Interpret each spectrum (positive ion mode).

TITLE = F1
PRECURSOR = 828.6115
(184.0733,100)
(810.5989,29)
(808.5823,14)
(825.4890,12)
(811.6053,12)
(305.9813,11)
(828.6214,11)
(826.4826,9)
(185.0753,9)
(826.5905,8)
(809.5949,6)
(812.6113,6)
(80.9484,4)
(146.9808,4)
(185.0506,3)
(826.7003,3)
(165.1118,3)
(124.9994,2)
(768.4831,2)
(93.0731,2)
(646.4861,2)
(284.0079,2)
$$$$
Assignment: A weak lead: PC 38:3;O, C46H86NO9P, [M+H]+. A better scan would help confirm this. RT = 13.7 min

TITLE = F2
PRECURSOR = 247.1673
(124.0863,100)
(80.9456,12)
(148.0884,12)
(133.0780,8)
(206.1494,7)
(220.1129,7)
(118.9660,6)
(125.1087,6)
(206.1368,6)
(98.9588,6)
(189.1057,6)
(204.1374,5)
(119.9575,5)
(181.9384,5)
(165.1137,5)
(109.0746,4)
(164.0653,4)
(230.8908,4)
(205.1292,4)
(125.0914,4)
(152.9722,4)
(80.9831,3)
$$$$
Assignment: Best ion formula, uncertain: C12H19N6+. A better scan would help confirm this. RT = 13.8 min

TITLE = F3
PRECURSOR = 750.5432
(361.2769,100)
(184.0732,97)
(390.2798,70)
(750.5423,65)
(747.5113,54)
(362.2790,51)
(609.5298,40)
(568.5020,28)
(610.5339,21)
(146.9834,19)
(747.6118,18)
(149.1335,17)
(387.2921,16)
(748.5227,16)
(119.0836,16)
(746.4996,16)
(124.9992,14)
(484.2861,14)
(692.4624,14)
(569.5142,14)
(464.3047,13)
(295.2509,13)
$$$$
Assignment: Composition C43H77NO7P+; not identified further. RT = 13.8 min

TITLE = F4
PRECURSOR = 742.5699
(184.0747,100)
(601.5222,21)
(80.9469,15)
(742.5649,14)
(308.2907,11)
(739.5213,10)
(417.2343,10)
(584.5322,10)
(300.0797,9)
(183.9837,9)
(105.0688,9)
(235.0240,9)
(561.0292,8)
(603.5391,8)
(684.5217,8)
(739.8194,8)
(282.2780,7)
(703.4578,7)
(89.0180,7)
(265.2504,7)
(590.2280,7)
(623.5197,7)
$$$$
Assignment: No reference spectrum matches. No formula scored well. RT = 13.7 min

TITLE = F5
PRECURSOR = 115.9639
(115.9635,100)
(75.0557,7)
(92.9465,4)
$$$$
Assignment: Reads as inorganic or metal-containing ion. A better scan would help confirm this. RT = 13.7 min

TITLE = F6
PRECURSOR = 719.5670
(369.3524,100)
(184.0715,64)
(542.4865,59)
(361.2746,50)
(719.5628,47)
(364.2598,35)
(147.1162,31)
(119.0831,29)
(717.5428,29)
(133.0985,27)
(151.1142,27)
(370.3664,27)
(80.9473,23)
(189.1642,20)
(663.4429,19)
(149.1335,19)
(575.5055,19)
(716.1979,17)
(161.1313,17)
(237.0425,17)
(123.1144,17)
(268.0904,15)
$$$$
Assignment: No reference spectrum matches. No formula scored well. Fragments with one fitting formula: 147.1162 C11H15+. RT = 13.8 min

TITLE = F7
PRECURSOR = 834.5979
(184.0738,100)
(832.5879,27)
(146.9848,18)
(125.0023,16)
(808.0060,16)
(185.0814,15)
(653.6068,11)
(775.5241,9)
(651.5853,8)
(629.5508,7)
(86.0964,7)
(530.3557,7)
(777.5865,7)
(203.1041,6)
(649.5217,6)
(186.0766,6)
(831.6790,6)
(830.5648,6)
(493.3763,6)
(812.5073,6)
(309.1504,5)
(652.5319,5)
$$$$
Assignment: Best ion formula, uncertain: C46H86NNaO8P+. RT = 13.8 min

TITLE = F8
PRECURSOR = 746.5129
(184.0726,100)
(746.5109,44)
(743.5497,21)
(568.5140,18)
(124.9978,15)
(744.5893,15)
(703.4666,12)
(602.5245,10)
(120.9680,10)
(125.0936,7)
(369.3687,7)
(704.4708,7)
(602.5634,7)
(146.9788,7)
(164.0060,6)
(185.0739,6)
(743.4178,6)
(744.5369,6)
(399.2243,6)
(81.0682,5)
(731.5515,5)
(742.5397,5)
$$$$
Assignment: Best ion formula, uncertain: C43H73NO7P+. A better scan would help confirm this. RT = 13.6 min

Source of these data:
Organism: Homo sapiens
Instrument: maXis 4G
Preparation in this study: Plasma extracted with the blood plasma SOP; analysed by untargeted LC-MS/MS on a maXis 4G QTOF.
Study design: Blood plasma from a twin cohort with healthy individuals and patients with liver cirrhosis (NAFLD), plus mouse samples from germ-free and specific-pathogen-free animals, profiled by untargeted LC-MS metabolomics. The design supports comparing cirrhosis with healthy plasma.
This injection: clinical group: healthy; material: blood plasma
Project: Nobel twin study blood plasma
